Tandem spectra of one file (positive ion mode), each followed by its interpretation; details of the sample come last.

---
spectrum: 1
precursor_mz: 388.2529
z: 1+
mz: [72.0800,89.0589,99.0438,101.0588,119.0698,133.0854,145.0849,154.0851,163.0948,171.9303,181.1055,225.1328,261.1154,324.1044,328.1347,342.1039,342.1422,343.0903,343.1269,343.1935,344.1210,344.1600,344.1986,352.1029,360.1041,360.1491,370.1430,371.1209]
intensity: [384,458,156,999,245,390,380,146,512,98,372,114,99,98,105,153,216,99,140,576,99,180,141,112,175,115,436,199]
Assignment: Ion formula probably C16H38NO9+. Retention time: 126 s.
Peak formulas, by exact mass: 89.0589 = C4H9O2+; 99.0438 = C5H7O2+; 101.0588 = C5H9O2+; 119.0698 = C5H11O3+; 133.0854 = C6H13O3+; 145.0849 = C7H13O3+; 154.0851 = C8H12NO2+; 163.0948 = C7H15O4+; 181.1055 = C7H17O5+; 343.1935 = C14H31O9+

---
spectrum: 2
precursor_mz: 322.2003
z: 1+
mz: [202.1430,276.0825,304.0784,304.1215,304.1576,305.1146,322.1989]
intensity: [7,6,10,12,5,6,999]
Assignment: Ion formula probably C18H28NO4+. A better scan would help confirm this. Retention time: 123 s.

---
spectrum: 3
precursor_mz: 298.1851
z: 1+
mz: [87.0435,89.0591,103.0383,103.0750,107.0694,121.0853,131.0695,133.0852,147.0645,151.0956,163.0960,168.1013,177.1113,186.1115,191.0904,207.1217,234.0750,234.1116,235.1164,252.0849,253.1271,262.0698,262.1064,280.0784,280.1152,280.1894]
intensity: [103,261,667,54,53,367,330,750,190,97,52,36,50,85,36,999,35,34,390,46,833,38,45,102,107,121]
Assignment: C12H28NO7+; most likely C12H24O7 as [M+NH4]+. No structure assigned. Retention time: 134 s.
Structure candidates for C12H24O7 [M+NH4]+, most likely first: CCOC(=O)COCCOCCOCCOCCO (0.26); none of these (0.74)
Peak formulas, by exact mass: 87.0435 = C4H7O2+; 89.0591 = C4H9O2+; 103.0383 = C4H7O3+; 103.0750 = C5H11O2+; 107.0694 = C4H11O3+; 121.0853 = C5H13O3+; 131.0695 = C6H11O3+; 133.0852 = C6H13O3+; 147.0645 = C6H11O4+; 151.0956 = C6H15O4+; 163.0960 = C7H15O4+; 177.1113 = C8H17O4+; 186.1115 = C9H16NO3+; 207.1217 = C9H19O5+; 235.1164 = C10H19O6+; 253.1271 = C10H21O7+

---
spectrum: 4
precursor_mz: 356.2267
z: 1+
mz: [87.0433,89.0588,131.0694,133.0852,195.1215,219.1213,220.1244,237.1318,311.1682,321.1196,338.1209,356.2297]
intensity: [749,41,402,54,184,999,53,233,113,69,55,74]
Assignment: C15H34NO8+; most likely C15H30O8 as [M+NH4]+. No structure assigned. Retention time: 149 s.
Structure candidates for C15H30O8 [M+NH4]+, most likely first: COCCOCCOCCOCCOCCOCCC(=O)OC (0.16); none of these (0.84)
Peak formulas, by exact mass: 87.0433 = C4H7O2+; 89.0588 = C4H9O2+; 131.0694 = C6H11O3+; 133.0852 = C6H13O3+; 195.1215 = C8H19O5+; 237.1318 = C10H21O6+; 311.1682 = C13H27O8+; 356.2297 = C15H34NO8+ (precursor)

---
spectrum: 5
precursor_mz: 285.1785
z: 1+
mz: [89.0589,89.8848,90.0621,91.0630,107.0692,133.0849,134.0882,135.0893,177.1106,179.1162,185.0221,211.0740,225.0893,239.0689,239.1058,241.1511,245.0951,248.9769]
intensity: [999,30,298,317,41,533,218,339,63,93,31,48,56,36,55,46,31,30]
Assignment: By mass alone: 133.0849 C6H13O3+, 89.0589 C4H9O2+. Commonly read as 133.0849 (polyethylene glycol unit), 89.0589 (polyethylene glycol unit), though other structures fit. Retention time: 156 s.

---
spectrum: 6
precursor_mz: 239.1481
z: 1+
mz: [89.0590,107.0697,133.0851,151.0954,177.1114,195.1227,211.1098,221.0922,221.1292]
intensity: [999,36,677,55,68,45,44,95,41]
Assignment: [M+H]+ of C10H22O6, probably pentaethylene glycol, OCCOCCOCCOCCOCCO. Retention time: 146 s.
Structure candidates for C10H22O6 [M+H]+, most likely first: pentaethylene glycol, OCCOCCOCCOCCOCCO (0.82); none of these (0.18)
Peak formulas, by exact mass: 89.0590 = C4H9O2+ from *CCOCCO; 133.0851 = C6H13O3+ from *CCOCCOCCO; 151.0954 = C6H15O4+ from *OCCOCCOCCO; 177.1114 = C8H17O4+ from *CCOCCOCCOCCO

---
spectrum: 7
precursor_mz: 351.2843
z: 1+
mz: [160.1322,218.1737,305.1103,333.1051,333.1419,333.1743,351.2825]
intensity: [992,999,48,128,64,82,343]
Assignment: Ranked ion formulas (unconfirmed): C17H39N2O5+, score 0.13. By mass alone: 160.1322 C8H18NO2+. Retention time: 122 s.

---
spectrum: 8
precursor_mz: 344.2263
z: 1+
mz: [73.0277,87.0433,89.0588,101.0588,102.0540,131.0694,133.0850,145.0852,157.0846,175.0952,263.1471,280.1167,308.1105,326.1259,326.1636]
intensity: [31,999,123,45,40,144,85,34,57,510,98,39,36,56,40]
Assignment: [M+NH4]+ of C14H30O8, probably heptaethylene glycol, OCCOCCOCCOCCOCCOCCOCCO. Class: Organooxygen compounds. Retention time: 144 s.
Structure candidates for C14H30O8 [M+NH4]+, most likely first: heptaethylene glycol, OCCOCCOCCOCCOCCOCCOCCO (0.78); none of these (0.22)
Peak formulas, by exact mass: 87.0433 = C4H7O2+; 89.0588 = C4H9O2+ from *CCOCCO; 101.0588 = C5H9O2+; 131.0694 = C6H11O3+; 133.0850 = C6H13O3+ from *CCOCCOCCO; 157.0846 = C8H13O3+; 175.0952 = C8H15O4+; 263.1471 = C12H23O6+

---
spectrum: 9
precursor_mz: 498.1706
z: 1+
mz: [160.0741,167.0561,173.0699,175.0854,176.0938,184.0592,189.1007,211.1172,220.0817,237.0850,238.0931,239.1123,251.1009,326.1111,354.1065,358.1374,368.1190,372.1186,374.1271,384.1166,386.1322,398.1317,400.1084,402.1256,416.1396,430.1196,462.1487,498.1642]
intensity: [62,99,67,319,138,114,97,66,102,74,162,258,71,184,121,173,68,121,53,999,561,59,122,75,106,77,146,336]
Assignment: Reads as calcium adduct ion (CaC17H34N2O12+). Retention time: 113 s.

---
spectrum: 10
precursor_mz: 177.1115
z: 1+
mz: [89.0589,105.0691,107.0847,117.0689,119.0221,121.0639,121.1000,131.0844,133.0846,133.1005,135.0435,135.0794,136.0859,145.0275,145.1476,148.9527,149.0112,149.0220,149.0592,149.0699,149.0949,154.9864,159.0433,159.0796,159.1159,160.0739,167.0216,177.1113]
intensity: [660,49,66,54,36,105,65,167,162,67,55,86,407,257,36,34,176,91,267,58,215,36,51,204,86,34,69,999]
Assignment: Composition C8H17O4+; not identified further. Retention time: 134 s.

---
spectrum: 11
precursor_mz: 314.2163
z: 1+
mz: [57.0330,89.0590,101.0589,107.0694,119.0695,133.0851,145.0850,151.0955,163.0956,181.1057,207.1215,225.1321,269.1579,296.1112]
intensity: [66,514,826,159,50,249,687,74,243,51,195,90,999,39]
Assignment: C13H32NO7+; most likely C13H28O7 as [M+NH4]+. No structure assigned. Retention time: 117 s.
Peak formulas, by exact mass: 57.0330 = C3H5O+; 89.0590 = C4H9O2+; 101.0589 = C5H9O2+; 107.0694 = C4H11O3+; 119.0695 = C5H11O3+; 133.0851 = C6H13O3+; 145.0850 = C7H13O3+; 151.0955 = C6H15O4+; 163.0956 = C7H15O4+; 181.1057 = C7H17O5+; 225.1321 = C9H21O6+; 269.1579 = C11H25O7+

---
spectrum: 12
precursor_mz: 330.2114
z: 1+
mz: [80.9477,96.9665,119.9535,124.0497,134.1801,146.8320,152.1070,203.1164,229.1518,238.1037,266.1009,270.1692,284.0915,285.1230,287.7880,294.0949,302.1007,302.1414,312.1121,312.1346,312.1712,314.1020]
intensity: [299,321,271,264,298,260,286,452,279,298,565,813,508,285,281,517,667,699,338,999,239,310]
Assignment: Ion formula probably C13H32NO8+. Another ion of the same compound would help confirm this. Retention time: 142 s.

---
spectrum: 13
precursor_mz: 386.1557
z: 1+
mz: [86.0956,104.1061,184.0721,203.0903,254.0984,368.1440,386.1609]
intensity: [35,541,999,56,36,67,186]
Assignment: A weak lead: LPC 6:1;O2, C14H28NO9P, [M+H]+. Retention time: 111 s.
Peak formulas, by exact mass: 104.1061 = C5H14NO+; 184.0721 = C5H15NO4P+; 203.0903 = C9H15O5+; 368.1440 = C14H27NO8P+

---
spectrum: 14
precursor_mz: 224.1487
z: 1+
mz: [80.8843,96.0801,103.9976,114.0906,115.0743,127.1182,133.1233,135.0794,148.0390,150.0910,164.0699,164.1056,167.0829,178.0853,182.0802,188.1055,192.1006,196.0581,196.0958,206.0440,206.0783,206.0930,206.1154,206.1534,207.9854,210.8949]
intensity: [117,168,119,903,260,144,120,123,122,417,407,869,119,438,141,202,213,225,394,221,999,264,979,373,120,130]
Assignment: By mass alone: 164.1056 C10H14NO+. Retention time: 113 s.

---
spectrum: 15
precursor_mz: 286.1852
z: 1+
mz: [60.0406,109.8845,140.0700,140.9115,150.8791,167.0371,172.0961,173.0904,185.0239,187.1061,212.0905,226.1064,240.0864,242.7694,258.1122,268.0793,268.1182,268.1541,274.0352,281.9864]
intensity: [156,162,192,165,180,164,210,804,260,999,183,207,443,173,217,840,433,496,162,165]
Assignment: Ion formula probably C11H28NO7+. Another ion of the same compound would help confirm this. Retention time: 113 s.

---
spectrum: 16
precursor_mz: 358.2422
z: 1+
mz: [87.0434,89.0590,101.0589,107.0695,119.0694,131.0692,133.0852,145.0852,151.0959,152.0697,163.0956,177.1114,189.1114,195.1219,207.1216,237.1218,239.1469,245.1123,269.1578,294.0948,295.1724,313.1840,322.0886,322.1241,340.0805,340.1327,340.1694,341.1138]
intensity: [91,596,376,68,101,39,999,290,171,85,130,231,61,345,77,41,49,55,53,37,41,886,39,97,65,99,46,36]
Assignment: C15H36NO8+; most likely C15H32O8 as [M+NH4]+. No structure assigned. Retention time: 151 s.
Peak formulas, by exact mass: 87.0434 = C4H7O2+; 89.0590 = C4H9O2+; 101.0589 = C5H9O2+; 107.0695 = C4H11O3+; 119.0694 = C5H11O3+; 133.0852 = C6H13O3+; 145.0852 = C7H13O3+; 151.0959 = C6H15O4+; 152.0697 = C8H10NO2+; 163.0956 = C7H15O4+; 177.1114 = C8H17O4+; 189.1114 = C9H17O4+; 195.1219 = C8H19O5+; 239.1469 = C10H23O6+; 269.1578 = C11H25O7+; 295.1724 = C13H27O7+; 313.1840 = C13H29O8+

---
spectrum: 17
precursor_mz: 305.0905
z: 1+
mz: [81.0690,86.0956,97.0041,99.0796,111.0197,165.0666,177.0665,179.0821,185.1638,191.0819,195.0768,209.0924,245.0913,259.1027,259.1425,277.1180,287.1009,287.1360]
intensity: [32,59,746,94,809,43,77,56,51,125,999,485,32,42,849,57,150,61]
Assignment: Ion formula probably C9H23O7P2+. Class: Organic phosphonic acids and derivatives. Retention time: 141 s.
Peak formulas, by exact mass: 97.0041 = CH6O3P+; 99.0796 = C6H11O+; 111.0197 = C2H8O3P+; 165.0666 = C6H14O3P+; 177.0665 = C7H14O3P+; 179.0821 = C7H16O3P+; 191.0819 = C8H16O3P+; 195.0768 = C7H16O4P+; 209.0924 = C8H18O4P+

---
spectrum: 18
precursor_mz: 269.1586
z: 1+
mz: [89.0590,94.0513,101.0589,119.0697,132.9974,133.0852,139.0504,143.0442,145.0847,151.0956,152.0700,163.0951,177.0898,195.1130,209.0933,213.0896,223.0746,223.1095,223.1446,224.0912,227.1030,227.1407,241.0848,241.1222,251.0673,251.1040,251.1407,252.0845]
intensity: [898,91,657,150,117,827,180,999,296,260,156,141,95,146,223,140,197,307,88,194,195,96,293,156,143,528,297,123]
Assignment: By mass alone: 152.0700 C8H10NO2+, 151.0956 C6H15O4+, 143.0442 C5H7N2O3+, 133.0852 C6H13O3+, 119.0697 C5H11O3+, 89.0590 C4H9O2+. Commonly read as 133.0852 (polyethylene glycol unit), 89.0590 (polyethylene glycol unit), though other structures fit. Retention time: 129 s.

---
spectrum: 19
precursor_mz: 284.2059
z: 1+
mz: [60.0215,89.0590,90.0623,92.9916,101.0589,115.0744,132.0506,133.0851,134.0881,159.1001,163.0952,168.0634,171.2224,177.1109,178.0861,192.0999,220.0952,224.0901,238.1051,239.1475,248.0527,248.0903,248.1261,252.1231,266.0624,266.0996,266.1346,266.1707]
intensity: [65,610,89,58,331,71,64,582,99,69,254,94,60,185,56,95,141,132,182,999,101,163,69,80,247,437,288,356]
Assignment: Ion formula probably C12H30NO6+. Retention time: 120 s.
Peak formulas, by exact mass: 89.0590 = C4H9O2+; 101.0589 = C5H9O2+; 115.0744 = C6H11O2+; 133.0851 = C6H13O3+; 239.1475 = C10H23O6+

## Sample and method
Source given for the study: environmental samples
Mass spectrometer: LTQ Orbitrap Elite
Material: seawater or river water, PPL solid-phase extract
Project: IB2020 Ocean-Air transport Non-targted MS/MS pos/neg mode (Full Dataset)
